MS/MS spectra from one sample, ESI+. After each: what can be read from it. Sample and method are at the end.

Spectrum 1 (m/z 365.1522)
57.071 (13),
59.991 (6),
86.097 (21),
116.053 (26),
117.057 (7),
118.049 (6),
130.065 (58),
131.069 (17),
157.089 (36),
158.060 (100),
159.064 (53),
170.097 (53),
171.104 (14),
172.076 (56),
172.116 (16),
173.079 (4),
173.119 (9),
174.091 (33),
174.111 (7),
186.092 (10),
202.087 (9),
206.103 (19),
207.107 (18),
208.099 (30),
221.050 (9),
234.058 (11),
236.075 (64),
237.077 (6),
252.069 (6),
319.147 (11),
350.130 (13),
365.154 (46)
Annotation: Precursor loses CH2O2 to 319.147. Small ions: 130.065 C9H8N+, 86.097 C5H12N+, 57.071 C4H9+. Possible markers: 130.065 (indole methylene), 86.097 (leucine or isoleucine immonium). It comes off at 24.9 min.

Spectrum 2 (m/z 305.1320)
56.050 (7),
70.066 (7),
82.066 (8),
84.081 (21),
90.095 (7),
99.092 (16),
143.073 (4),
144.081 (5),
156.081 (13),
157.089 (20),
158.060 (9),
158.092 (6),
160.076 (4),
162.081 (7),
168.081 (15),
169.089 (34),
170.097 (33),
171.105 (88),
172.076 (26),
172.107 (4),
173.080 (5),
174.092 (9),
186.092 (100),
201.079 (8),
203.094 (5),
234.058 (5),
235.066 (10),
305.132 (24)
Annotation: Best ion formula, uncertain: C16H21N2O2S+. It comes off at 24.9 min.
Possible structures for C16H20N2O2S [M+H]+ (probability): N,N-dimethyl-5-pyrrolidin-1-ylsulfonylnaphthalen-1-amine, CN(C)c1cccc2c(S(=O)(=O)N3CCCC3)cccc12 (38%); other (62%)
Peaks: 56.050 C3H6N+; 70.066 C4H8N+; 82.066 C5H8N+; 84.081 C5H10N+; 99.092 C5H11N2+; 144.081 C10H10N+ (C6H11NO2S lost); 156.081 C11H10N+ (C5H11NO2S lost); 157.089 C11H11N+•; 158.060 C10H8NO+ (C6H13NOS lost); 160.076 C10H10NO+ (C6H11NOS lost); 168.081 C12H10N+ (C4H11NO2S lost); 169.089 C12H11N+•; 172.076 C11H10NO+ (C5H11NOS lost); 186.092 C12H12NO+ (C4H9NOS lost); 305.132 C16H21N2O2S+ precursor

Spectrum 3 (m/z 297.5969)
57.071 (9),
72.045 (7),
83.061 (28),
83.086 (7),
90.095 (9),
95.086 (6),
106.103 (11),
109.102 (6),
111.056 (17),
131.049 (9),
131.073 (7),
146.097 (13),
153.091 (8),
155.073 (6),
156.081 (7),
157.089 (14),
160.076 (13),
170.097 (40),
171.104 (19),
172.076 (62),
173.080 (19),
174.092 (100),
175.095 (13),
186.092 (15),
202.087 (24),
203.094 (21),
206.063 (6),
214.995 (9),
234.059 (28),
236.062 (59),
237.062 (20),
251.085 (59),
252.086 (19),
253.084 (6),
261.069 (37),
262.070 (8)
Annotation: Small ions: 95.086 C7H11+, 83.086 C6H11+, 83.061 C4H7N2+, 72.045 C3H6NO+, 57.071 C4H9+. It comes off at 24.9 min.

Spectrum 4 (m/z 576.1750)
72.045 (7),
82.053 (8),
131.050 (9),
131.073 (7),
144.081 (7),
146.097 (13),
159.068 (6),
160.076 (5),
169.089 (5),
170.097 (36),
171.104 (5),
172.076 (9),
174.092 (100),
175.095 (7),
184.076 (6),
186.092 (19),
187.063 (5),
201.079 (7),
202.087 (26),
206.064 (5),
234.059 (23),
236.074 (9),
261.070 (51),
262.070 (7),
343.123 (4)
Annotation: Small ions: 146.097 C10H12N+, 144.081 C10H10N+, 72.045 C3H6NO+. It comes off at 24.9 min.

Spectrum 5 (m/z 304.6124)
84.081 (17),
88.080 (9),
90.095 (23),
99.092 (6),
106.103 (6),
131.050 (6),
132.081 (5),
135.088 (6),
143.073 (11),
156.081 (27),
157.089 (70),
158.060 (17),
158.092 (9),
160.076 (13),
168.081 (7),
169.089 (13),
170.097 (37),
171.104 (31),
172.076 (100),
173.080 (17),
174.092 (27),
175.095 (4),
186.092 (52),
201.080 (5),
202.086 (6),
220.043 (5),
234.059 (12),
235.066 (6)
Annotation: Small ions: 99.092 C5H11N2+, 84.081 C5H10N+. Possible markers: 84.081 (lysine or pipecolate immonium). It comes off at 24.9 min.

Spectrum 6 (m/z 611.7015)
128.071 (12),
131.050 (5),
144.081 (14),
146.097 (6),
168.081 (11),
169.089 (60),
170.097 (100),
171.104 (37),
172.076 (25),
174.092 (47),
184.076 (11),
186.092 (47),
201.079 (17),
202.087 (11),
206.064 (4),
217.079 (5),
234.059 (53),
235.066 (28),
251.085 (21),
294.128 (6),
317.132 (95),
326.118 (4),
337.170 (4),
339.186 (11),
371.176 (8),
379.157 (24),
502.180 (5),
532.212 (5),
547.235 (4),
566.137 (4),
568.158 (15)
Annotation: Small ions: 146.097 C10H12N+, 144.081 C10H10N+, 128.071 C6H10NO2+. It comes off at 24.9 min.

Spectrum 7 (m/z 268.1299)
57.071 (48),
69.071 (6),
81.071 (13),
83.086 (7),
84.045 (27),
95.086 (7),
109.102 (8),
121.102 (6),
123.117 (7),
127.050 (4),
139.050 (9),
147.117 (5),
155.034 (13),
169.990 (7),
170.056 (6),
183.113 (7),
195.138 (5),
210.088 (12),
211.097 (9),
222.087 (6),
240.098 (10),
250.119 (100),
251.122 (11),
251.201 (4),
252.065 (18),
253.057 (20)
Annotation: Best ion formula, uncertain: C12H18N3O4+. It comes off at 24.9 min.
Peaks: 57.071 C4H9+; 69.071 C5H9+ (C7H9N3O4 lost); 81.071 C6H9+ (C6H9N3O4 lost); 83.086 C6H11+ (C6H7N3O4 lost); 84.045 C4H6NO+ (C8H12N2O3 lost); 95.086 C7H11+ (C5H7N3O4 lost); 109.102 C8H13+ (C4H5N3O4 lost); 121.102 C9H13+ (C3H5N3O4 lost); 123.117 C9H15+ (C3H3N3O4 lost); 127.050 C5H7N2O2+ (C7H11NO2 lost); 139.050 C6H7N2O2+ (C6H11NO2 lost); 147.117 C11H15+ (CH3N3O4 lost); 155.034 C7H7O4+ (C5H11N3 lost); 170.056 C6H8N3O3+ (C6H10O lost); 183.113 C9H15N2O2+ (C3H3NO2 lost); 210.088 C9H12N3O3+ (C3H6O lost); 211.097 C11H15O4+ (CH3N3 lost); 240.098 C10H14N3O4+ (C2H4 lost); 250.119 C12H16N3O3+ (H2O lost)

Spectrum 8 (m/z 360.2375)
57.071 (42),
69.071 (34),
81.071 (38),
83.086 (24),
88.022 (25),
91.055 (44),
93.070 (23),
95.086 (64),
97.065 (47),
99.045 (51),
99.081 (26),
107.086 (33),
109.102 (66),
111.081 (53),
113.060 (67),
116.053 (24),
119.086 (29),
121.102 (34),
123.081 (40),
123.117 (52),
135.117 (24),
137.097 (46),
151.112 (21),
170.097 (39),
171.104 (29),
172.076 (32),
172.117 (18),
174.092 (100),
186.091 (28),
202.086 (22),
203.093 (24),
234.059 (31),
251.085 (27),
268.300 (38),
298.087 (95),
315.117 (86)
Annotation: Best ion formula, uncertain: C18H34NO6+. It comes off at 24.9 min.
Peaks: 57.071 C4H9+; 69.071 C5H9+; 81.071 C6H9+; 83.086 C6H11+; 91.055 C7H7+; 93.070 C7H9+; 95.086 C7H11+; 97.065 C6H9O+; 99.045 C5H7O2+; 99.081 C6H11O+; 107.086 C8H11+; 109.102 C8H13+; 111.081 C7H11O+; 113.060 C6H9O2+; 119.086 C9H11+; 121.102 C9H13+; 123.081 C8H11O+; 123.117 C9H15+; 135.117 C10H15+; 137.097 C9H13O+; 151.112 C10H15O+; 172.076 C11H10NO+ (C7H24O5 lost); 186.091 C12H12NO+ (C6H22O5 lost); 203.093 C9H15O5+ (C9H19NO lost)

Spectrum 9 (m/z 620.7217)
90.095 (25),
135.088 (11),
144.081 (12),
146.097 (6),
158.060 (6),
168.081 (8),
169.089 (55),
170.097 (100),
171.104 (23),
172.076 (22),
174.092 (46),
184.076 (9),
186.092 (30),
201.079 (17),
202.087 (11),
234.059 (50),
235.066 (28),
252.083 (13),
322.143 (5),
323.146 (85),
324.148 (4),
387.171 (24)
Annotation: Small ions: 146.097 C10H12N+, 144.081 C10H10N+. It comes off at 24.9 min.

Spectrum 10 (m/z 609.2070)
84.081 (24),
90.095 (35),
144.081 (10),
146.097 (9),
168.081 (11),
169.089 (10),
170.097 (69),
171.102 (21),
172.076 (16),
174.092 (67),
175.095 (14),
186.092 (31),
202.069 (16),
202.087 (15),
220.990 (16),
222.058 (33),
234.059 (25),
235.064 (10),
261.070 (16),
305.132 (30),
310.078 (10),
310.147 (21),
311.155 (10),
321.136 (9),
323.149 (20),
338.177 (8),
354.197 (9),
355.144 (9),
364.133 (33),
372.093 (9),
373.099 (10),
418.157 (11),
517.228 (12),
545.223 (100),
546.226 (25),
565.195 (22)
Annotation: Small ions: 146.097 C10H12N+, 144.081 C10H10N+, 84.081 C5H10N+. Possible markers: 84.081 (lysine or pipecolate immonium). It comes off at 24.9 min.

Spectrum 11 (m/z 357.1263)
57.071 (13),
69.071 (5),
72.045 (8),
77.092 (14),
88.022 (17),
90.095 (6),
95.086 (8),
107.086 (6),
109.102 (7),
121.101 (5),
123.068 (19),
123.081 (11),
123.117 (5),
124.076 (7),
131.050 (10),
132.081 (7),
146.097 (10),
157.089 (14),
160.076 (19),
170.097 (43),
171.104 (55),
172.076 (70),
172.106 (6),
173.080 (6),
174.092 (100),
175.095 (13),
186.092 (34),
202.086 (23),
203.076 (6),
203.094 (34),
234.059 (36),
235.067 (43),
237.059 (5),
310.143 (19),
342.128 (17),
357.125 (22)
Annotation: Small ions: 146.097 C10H12N+, 132.081 C9H10N+, 124.076 C7H10NO+, 123.117 C9H15+, 121.101 C9H13+, 109.102 C8H13+, 107.086 C8H11+, 95.086 C7H11+, 72.045 C3H6NO+, 69.071 C5H9+, 57.071 C4H9+. It comes off at 24.9 min.

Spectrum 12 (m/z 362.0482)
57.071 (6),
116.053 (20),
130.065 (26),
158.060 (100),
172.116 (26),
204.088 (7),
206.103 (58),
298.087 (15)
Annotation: Ranked ion formulas (unconfirmed): C12H16N3O6S2+ (83% of fragment height). If right, neutral C12H15N3O6S2, [M+H]+. Under C12H16N3O6S2+: peaks explained: 298.087 C12H16N3O4S+, 204.088 C8H14NO5+, 158.060 C10H8NO+, 130.065 C9H8N+, 116.053 C5H10NS+, 57.071 C4H9+. It comes off at 24.9 min.

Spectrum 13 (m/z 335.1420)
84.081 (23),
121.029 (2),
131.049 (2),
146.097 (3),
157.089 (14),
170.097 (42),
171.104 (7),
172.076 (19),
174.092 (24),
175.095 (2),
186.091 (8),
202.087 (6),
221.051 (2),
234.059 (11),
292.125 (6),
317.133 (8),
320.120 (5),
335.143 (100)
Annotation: [M+H]+ of C17H22N2O3S; a weak lead is 1-[5-(dimethylamino)naphthalen-1-yl]sulfonylpiperidin-3-ol, CN(C)c1cccc2c(S(=O)(=O)N3CCCC(O)C3)cccc12 or something close to it. Likely class: Naphthalenes. It comes off at 24.9 min.
Possible structures for C17H22N2O3S [M+H]+ (probability): 1-[5-(dimethylamino)naphthalen-1-yl]sulfonylpiperidin-3-ol, CN(C)c1cccc2c(S(=O)(=O)N3CCCC(O)C3)cccc12 (41%); 1-[5-(dimethylamino)naphthalen-1-yl]sulfonylpiperidin-4-ol, CN(C)c1cccc2c(S(=O)(=O)N3CCC(O)CC3)cccc12 (17%); CN(C)c1cccc2c(S(=O)(=O)N3CCCC3CO)cccc12 (4%); other (38%)
Peaks: 84.081 C5H10N+; 121.029 C7H5O2+; 131.049 C9H7O+; 146.097 C10H12N+ (C7H11NO3S lost); 157.089 C11H11N+•; 172.076 C11H10NO+ (C6H13NO2S lost); 186.091 C12H12NO+ (C5H11NO2S lost); 202.087 C12H12NO2+ (C5H11NOS lost); 234.059 C12H12NO2S+ (C5H11NO lost); 292.125 C15H20N2O2S+•; 317.133 C17H21N2O2S+ (H2O lost); 320.120 C16H20N2O3S+•; 335.143 C17H23N2O3S+ precursor

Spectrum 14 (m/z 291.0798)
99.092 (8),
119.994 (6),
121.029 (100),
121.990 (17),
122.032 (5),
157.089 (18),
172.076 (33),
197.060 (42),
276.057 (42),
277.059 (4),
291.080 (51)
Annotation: Ranked ion formulas (unconfirmed): C14H15N2O3S+ (72% of fragment height). If right, neutral C14H14N2O3S, [M+H]+. Under C14H15N2O3S+: peaks explained: 197.060 C13H9O2+, 172.076 C11H10NO+, 121.029 C7H5O2+. It comes off at 24.9 min.

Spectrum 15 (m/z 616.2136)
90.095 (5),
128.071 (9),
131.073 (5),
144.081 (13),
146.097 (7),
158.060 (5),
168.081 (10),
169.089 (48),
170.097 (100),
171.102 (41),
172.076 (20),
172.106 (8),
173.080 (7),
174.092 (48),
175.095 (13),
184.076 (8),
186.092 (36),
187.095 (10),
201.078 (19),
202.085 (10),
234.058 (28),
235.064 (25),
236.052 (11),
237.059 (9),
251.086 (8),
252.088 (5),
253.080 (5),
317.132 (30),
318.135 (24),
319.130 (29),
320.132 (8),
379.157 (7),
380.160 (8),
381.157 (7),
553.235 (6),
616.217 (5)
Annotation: Small ions: 146.097 C10H12N+, 144.081 C10H10N+. It comes off at 24.9 min.

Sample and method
Source given for the study: environmental samples
Study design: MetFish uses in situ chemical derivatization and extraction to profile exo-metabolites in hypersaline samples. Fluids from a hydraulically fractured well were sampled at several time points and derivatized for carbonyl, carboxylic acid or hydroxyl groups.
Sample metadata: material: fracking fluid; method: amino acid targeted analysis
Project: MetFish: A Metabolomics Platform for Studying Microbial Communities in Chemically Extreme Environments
